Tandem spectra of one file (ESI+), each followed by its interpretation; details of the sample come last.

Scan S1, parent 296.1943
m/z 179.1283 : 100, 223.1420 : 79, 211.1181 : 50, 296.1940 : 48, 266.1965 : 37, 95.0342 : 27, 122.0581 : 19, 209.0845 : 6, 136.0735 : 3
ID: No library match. Candidate ion formulas, none certain: C15H26N3O3+ 0.11. Retention time: 581 s.

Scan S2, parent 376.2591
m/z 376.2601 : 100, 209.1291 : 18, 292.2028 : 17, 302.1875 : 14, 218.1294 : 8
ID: Likely CC(C)(C)C(=O)Nc1cc(NC(=O)C(C)(C)C)cc(NC(=O)C(C)(C)C)c1 (C21H33N3O3, [M+H]+). Likely class: Benzene and substituted derivatives. Retention time: 582 s.
Structure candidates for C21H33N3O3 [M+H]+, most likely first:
CC(C)(C)C(=O)Nc1cc(NC(=O)C(C)(C)C)cc(NC(=O)C(C)(C)C)c1 0.71
none of these 0.29
Fragment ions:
209.1291 C11H17N2O2+ (C10H17NO lost)
218.1294 C12H16N3O+ (C9H18O2 lost)
302.1875 C17H24N3O2+ (C4H10O lost)
376.2601 precursor

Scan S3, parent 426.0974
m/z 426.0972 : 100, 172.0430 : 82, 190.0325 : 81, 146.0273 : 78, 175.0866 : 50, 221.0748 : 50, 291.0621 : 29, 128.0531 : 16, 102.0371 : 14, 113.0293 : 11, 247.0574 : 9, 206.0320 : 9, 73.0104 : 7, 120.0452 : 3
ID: Likely formula C18H23N3O3S3 ([M+H]+, ion C18H24N3O3S3+). Retention time: 606 s.
Structure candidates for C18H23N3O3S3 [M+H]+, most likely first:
CN1C(C(=O)O)CSC1C1CSC(C2CSC(c3ccccc3O)=N2)N1C (in silico) 0.15
none of these 0.85
Fragment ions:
73.0104 C3H5S+
102.0371 C4H8NS+
120.0452 C7H6NO+
128.0531 C6H10NS+
146.0273 C5H8NO2S+
172.0430 C7H10NO2S+
175.0866 C10H11N2O+
190.0325 C10H8NOS+
206.0320 C7H12NO2S2+
221.0748 C11H13N2OS+
426.0972 precursor

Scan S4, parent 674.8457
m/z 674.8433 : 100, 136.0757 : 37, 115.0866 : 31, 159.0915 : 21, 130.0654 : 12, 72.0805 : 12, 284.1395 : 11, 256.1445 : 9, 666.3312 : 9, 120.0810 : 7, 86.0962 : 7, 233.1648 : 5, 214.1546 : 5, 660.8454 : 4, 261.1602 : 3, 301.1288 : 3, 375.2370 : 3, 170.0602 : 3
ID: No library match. No confident formula. By mass alone: 115.0866 C5H11N2O+, 86.0962 C5H12N+, 72.0805 C4H10N+. Possible markers: 86.0962 (leucine or isoleucine immonium). Retention time: 620 s.

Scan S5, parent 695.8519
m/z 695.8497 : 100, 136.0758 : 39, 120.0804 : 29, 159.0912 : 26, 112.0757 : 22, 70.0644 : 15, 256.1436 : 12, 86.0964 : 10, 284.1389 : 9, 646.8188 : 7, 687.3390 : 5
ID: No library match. No confident formula. By mass alone: 86.0964 C5H12N+, 70.0644 C4H8N+. Possible markers: 86.0964 (leucine or isoleucine immonium), 70.0644 (proline immonium). Retention time: 644 s.

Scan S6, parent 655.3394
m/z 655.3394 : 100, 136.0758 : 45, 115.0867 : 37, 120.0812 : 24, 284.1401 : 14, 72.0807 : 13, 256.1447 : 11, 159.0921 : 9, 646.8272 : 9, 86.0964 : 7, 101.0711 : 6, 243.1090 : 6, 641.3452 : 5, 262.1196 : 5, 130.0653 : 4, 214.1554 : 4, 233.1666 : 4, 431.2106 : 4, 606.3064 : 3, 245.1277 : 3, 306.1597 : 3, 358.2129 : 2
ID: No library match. No confident formula. By mass alone: 120.0812 C8H10N+, 115.0867 C5H11N2O+, 101.0711 C4H9N2O+, 86.0964 C5H12N+, 72.0807 C4H10N+. Possible markers: 120.0812 (phenylalanine immonium), 86.0964 (leucine or isoleucine immonium). Retention time: 647 s.

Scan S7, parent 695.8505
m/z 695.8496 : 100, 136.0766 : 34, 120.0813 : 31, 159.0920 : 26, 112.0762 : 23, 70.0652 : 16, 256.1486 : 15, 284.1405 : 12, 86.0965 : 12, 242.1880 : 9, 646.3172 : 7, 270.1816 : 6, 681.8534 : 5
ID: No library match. No confident formula. By mass alone: 86.0965 C5H12N+, 70.0652 C4H8N+. Possible markers: 86.0965 (leucine or isoleucine immonium), 70.0652 (proline immonium). Retention time: 647 s.

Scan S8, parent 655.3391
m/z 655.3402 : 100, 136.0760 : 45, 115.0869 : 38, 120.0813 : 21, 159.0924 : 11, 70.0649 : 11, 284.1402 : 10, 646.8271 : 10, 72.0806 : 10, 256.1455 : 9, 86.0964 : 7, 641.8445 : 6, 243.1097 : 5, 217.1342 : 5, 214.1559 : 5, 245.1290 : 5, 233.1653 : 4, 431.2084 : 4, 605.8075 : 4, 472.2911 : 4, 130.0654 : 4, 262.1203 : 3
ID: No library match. No confident formula. By mass alone: 115.0869 C5H11N2O+, 86.0964 C5H12N+, 72.0806 C4H10N+, 70.0649 C4H8N+. Possible markers: 86.0964 (leucine or isoleucine immonium), 70.0649 (proline immonium). Retention time: 649 s.

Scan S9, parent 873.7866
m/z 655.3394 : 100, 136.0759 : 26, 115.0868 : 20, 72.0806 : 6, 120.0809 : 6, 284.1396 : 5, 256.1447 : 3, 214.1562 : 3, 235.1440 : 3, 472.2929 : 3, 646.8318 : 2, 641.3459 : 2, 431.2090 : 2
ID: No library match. No confident formula. By mass alone: 115.0868 C5H11N2O+, 72.0806 C4H10N+. Retention time: 650 s.

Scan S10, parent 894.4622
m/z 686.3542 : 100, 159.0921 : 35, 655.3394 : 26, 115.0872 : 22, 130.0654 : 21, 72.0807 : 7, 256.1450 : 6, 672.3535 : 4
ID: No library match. No confident formula. By mass alone: 115.0872 C5H11N2O+, 72.0807 C4H10N+. Retention time: 651 s.

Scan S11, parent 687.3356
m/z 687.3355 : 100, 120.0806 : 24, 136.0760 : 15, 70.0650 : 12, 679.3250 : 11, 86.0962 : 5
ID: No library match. No confident formula. By mass alone: 86.0962 C5H12N+, 70.0650 C4H8N+. Possible markers: 86.0962 (leucine or isoleucine immonium), 70.0650 (proline immonium). Retention time: 675 s.

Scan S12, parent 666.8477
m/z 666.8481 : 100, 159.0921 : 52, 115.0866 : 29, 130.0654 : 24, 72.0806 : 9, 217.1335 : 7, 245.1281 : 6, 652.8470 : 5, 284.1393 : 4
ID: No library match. No confident formula. By mass alone: 115.0866 C5H11N2O+, 72.0806 C4H10N+. Retention time: 675 s.

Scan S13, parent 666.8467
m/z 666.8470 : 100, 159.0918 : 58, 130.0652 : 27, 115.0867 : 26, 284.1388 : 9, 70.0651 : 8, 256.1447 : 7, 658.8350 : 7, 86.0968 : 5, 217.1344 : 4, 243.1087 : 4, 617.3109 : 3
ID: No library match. No confident formula. By mass alone: 115.0867 C5H11N2O+, 86.0968 C5H12N+, 70.0651 C4H8N+. Retention time: 676 s.

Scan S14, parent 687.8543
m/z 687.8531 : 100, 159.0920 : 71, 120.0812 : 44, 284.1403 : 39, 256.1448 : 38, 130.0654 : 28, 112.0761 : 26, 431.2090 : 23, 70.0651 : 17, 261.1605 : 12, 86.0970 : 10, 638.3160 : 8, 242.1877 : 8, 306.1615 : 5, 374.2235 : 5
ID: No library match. No confident formula. By mass alone: 120.0812 C8H10N+, 86.0970 C5H12N+, 70.0651 C4H8N+. Possible markers: 120.0812 (phenylalanine immonium), 70.0651 (proline immonium). Retention time: 697 s.

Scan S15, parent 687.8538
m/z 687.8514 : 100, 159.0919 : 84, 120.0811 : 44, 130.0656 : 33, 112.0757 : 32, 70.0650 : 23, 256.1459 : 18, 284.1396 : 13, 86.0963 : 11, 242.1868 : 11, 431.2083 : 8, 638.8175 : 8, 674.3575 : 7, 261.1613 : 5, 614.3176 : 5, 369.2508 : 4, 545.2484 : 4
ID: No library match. No confident formula. By mass alone: 120.0811 C8H10N+, 86.0963 C5H12N+, 70.0650 C4H8N+. Possible markers: 120.0811 (phenylalanine immonium), 70.0650 (proline immonium). Retention time: 700 s.

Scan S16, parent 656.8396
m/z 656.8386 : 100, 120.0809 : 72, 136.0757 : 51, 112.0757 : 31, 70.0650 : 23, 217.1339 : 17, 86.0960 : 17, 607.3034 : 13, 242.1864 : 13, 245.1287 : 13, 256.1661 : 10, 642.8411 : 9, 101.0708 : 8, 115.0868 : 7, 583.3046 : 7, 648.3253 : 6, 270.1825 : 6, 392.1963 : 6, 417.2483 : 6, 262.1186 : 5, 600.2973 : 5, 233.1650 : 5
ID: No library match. No confident formula. By mass alone: 115.0868 C5H11N2O+, 101.0708 C4H9N2O+, 86.0960 C5H12N+, 70.0650 C4H8N+. Possible markers: 86.0960 (leucine or isoleucine immonium), 70.0650 (proline immonium). Retention time: 716 s.

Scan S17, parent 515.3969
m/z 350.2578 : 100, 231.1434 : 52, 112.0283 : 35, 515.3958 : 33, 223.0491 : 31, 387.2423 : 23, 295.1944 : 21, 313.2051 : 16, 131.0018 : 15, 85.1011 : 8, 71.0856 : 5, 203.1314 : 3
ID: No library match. No confident formula. By mass alone: 85.1011 C6H13+, 71.0856 C5H11+. Retention time: 884 s.

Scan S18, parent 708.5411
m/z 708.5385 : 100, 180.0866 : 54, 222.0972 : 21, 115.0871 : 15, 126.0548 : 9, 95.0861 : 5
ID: Likely Bacteriohopanetetrol carbapseudopentose ether, CC(CCC(O)C(O)C(O)COC1C(N)C(O)C(O)C1(O)CO)C1CCC2(C)C1CCC1(C)C2CCC2C3(C)CCCC(C)(C)C3CCC21C or a close isomer (C41H73NO8, [M+H]+). Likely class: Prenol lipids. Retention time: 895 s.
Structure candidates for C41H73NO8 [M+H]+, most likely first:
Bacteriohopanetetrol carbapseudopentose ether, CC(CCC(O)C(O)C(O)COC1C(N)C(O)C(O)C1(O)CO)C1CCC2(C)C1CCC1(C)C2CCC2C3(C)CCCC(C)(C)C3CCC21C 0.14
none of these 0.86
Fragment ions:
95.0861 C7H11+
126.0548 C6H8NO2+
180.0866 C6H14NO5+
222.0972 C8H16NO6+
708.5385 precursor

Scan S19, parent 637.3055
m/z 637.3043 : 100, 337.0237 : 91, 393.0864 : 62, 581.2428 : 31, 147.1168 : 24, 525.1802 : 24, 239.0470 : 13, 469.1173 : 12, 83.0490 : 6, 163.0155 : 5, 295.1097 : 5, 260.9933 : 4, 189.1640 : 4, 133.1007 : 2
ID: Best ion formula, uncertain: C33H51O8P2+. Retention time: 948 s.
Fragment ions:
83.0490 C5H7O+
147.1168 C11H15+
163.0155 C5H8O4P+
189.1640 C14H21+
393.0864 C15H23O8P2+
469.1173 C21H27O8P2+ (C12H24 lost)
525.1802 C25H35O8P2+ (C8H16 lost)
581.2428 C29H43O8P2+ (C4H8 lost)
637.3043 precursor

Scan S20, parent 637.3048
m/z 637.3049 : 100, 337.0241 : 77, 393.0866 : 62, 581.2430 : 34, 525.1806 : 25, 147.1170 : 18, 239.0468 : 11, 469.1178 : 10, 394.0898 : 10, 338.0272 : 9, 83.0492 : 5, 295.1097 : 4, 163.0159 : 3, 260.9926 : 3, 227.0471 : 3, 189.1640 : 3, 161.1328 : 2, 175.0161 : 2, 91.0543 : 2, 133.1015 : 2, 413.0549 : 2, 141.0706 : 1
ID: Best ion formula, uncertain: C33H51O8P2+. Likely class: Organic phosphoric acids and derivatives. Retention time: 949 s.
Fragment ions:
83.0492 C5H7O+
147.1170 C11H15+
393.0866 C15H23O8P2+
469.1178 C21H27O8P2+ (C12H24 lost)
525.1806 C25H35O8P2+ (C8H16 lost)
581.2430 C29H43O8P2+ (C4H8 lost)
637.3049 precursor

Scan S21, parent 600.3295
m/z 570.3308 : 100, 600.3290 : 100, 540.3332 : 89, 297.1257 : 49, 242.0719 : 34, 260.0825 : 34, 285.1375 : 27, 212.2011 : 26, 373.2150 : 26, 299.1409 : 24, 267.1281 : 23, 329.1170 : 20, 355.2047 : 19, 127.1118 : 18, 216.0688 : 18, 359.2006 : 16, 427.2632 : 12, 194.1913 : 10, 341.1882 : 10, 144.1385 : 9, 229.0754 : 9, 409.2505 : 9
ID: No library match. Candidate ion formulas, none certain: C30H51NO9P+ 0.21; C37H46NO6+ 0.10. Retention time: 1021 s.

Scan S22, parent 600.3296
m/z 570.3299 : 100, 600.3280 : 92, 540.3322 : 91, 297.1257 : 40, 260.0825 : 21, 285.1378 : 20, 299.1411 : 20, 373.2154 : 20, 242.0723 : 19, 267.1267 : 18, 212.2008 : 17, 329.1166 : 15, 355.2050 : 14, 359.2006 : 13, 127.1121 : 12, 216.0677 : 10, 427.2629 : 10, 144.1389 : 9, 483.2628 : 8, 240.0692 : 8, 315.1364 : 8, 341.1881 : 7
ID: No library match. Candidate ion formulas, none certain: C30H51NO9P+ 0.22; C37H46NO6+ 0.10. Retention time: 1023 s.

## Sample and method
Species: Burkholderia cenocepacia
MS platform: impact II
Sample metadata: extract: ethyl acetate liquid-liquid; time: 48 h; dose: 30 uM; strain: K56-2; medium: SCFM2
Title: Burkholderia trimethoprim SCFM2vsLB
MassIVE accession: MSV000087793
